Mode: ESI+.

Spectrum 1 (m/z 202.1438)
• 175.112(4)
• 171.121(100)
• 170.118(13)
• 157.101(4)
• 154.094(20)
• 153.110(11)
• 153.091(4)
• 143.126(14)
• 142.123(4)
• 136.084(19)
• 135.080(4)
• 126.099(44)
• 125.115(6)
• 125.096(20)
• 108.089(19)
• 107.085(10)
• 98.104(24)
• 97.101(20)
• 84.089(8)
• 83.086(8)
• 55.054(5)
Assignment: Fragment formulas: 170.118 C9H16NO2+, 125.096 C8H13O+, 107.085 C8H11+, 97.101 C7H13+, 83.086 C6H11+, 55.054 C4H7+. Ion formula C10H20NO3+; adduct and structure open. Much of the strong signal is not assigned to this ion. Retention 5.2 min.

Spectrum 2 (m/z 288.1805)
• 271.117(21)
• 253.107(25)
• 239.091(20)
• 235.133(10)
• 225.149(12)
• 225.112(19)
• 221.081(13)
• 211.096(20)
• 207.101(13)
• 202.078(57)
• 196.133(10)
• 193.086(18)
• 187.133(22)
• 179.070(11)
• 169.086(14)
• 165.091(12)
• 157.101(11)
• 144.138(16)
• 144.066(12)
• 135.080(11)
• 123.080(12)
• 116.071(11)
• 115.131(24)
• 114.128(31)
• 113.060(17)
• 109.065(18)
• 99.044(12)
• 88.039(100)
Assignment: Fragment formulas: 225.112 C12H17O4+, 211.096 C11H15O4+, 187.133 C10H19O3+, 114.128 C7H16N+, 109.065 C7H9O+, 88.039 C3H6NO2+. Tentative composition C14H26NO5+. Retention 4.9 min.

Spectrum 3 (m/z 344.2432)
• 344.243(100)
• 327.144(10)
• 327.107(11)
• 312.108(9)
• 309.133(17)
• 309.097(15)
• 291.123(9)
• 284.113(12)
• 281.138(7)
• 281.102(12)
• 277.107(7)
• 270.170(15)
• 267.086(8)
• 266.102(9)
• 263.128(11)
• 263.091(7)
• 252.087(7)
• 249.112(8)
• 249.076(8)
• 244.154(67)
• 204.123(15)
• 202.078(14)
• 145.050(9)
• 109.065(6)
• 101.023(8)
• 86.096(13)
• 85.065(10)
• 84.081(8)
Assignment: Fragments: 270.170 C14H24NO4+, 244.154 C12H22NO4+, 204.123 C9H18NO4+. Tentative composition C18H34NO5+. Retention 4.1 min.

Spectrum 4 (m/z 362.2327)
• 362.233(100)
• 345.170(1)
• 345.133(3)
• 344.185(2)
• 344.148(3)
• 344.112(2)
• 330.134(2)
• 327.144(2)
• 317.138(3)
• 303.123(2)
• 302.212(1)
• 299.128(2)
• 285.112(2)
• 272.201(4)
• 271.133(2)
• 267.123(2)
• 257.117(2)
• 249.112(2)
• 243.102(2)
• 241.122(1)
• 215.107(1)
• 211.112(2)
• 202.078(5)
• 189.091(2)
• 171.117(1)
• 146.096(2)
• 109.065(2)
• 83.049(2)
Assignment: Tentative composition C21H32NO4+. This spectrum alone may not be enough to confirm it. Retention 4.8 min.

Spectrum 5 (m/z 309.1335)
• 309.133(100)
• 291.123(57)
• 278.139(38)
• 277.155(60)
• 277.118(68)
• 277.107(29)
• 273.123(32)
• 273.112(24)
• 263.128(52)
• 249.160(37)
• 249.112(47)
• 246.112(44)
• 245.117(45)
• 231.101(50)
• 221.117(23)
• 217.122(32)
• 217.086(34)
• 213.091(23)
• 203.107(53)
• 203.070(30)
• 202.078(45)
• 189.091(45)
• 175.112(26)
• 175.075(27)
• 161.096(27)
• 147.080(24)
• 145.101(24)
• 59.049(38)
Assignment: Fragments: 291.123 C16H19O5+, 203.107 C13H15O2+. Tentative composition C16H21O6+. Retention 4.6 min.

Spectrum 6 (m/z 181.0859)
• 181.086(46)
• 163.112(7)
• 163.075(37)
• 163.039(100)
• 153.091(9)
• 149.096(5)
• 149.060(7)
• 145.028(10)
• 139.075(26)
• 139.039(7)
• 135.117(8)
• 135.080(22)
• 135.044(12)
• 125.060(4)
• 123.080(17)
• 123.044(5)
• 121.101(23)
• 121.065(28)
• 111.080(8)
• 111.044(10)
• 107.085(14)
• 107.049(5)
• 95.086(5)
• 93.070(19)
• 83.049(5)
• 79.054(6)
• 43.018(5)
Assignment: Fragments: 163.075 C10H11O2+, 139.075 C8H11O2+, 135.080 C9H11O+, 121.065 C8H9O+, 107.085 C8H11+, 93.070 C7H9+. Ion formula C10H13O3+; adduct and structure open. Retention 5.0 min.

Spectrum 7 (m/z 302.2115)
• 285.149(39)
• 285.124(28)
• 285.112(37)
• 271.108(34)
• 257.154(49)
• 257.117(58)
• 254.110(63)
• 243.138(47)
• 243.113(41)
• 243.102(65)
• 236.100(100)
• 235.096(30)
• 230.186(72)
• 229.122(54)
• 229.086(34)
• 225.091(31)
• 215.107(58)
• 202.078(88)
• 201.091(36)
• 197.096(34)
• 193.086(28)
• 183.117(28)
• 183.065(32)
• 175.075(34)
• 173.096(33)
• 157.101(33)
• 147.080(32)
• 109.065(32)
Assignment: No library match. Formula: undetermined. Neutral losses: C2H7N to 257.154, C3H9N to 243.138. Low-mass fragments fit 157.101 C12H13+, 109.065 C7H9O+. Retention 4.8 min.

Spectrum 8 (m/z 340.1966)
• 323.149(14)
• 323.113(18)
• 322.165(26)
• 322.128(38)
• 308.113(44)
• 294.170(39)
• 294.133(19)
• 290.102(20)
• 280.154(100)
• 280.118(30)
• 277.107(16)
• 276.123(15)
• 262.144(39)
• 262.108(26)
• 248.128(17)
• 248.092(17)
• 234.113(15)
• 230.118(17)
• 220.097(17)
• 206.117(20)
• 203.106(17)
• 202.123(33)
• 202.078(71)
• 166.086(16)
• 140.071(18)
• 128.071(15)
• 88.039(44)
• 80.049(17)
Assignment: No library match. Formula: undetermined. Low-mass fragments fit 140.071 C7H10NO2+, 128.071 C6H10NO2+, 88.039 C3H6NO2+, 80.049 C5H6N+. Retention 4.2 min.

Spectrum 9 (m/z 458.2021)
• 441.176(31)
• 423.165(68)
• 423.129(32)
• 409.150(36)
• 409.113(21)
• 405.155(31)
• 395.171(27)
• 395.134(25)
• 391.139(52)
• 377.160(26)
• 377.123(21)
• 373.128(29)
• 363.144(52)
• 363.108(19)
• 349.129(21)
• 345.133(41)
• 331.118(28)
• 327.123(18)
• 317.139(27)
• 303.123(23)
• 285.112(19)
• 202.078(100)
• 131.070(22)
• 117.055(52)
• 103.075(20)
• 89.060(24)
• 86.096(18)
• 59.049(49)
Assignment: Tentative composition C21H32NO10+. This spectrum alone may not be enough to confirm it. Retention 5.4 min.

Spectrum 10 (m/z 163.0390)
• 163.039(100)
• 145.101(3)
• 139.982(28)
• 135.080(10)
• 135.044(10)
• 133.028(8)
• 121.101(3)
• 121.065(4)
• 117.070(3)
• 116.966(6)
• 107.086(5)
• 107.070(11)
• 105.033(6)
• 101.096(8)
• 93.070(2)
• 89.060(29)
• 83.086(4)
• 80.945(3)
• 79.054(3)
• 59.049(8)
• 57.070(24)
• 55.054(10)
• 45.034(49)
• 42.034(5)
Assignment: Tentative composition C9H7O3+. Retention 4.6 min.

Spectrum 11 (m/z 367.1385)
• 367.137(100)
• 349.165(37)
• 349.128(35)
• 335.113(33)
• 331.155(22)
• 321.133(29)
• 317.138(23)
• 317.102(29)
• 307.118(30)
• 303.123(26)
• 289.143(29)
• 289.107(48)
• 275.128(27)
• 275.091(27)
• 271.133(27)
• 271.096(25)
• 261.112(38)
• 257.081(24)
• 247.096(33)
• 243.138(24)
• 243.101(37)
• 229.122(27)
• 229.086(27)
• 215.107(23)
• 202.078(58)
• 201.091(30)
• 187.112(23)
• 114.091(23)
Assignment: Ion C18H23O8+, likely [M+H]+ of C18H22O8; structure open. Retention 5.2 min.

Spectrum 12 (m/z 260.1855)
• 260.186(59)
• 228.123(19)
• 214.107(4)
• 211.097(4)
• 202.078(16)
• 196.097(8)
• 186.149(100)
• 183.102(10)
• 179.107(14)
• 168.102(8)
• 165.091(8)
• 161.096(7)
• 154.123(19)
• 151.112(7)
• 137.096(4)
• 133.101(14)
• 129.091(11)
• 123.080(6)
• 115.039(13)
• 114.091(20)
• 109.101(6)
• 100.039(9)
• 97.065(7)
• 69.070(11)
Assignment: Tentative composition C13H26NO4+. This spectrum alone may not be enough to confirm it. Retention 4.8 min.

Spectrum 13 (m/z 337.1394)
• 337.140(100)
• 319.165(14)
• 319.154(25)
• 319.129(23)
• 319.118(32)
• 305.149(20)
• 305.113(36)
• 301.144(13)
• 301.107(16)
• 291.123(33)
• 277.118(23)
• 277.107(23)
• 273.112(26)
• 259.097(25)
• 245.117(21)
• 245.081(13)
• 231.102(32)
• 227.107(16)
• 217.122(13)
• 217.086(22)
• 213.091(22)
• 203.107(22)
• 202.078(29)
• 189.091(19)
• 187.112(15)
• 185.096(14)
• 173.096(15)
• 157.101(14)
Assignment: Tentative composition C16H21N2O6+. This spectrum alone may not be enough to confirm it. Retention 4.1 min.

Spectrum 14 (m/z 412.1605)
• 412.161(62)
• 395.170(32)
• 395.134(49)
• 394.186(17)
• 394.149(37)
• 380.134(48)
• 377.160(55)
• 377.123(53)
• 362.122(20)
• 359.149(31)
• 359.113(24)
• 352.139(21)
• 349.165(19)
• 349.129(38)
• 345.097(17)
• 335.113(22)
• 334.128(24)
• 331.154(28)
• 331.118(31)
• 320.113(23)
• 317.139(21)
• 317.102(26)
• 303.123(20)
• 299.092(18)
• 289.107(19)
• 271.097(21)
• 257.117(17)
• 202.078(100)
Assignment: Main product ions: 395.134 C19H23O9+, 377.123 C19H21O8+. Tentative composition C19H26NO9+. Retention 4.5 min.

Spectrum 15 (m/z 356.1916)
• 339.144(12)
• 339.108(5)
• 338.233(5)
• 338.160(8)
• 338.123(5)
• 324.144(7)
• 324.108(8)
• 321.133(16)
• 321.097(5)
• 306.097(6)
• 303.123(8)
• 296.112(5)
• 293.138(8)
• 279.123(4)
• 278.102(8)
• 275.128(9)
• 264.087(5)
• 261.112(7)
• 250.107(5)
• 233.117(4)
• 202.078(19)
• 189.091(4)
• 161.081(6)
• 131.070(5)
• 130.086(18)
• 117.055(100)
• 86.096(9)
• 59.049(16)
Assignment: Tentatively COC(=O)COCCOCCOCCOCCOCC(=O)OC or a related isomer (C14H26O9, [M+NH4]+). Retention 4.4 min.
Chance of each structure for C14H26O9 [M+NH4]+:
  0.22 COC(=O)COCCOCCOCCOCCOCC(=O)OC
  0.09 O=C(O)CCOCCOCCOCCOCCOCCC(=O)O
  0.69 something else

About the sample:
Mass spectrometer: Orbitrap Exploris 120
Preparation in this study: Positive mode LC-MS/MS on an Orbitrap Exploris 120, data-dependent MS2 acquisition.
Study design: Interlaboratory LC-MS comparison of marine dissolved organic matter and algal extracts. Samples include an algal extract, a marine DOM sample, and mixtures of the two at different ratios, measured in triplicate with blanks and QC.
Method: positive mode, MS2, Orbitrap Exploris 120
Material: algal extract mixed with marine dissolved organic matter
Study: DOM Interlab LCMS Study - Lab 19
Keywords: Marine DOM, Algal Extract, Interlab LCMS Study
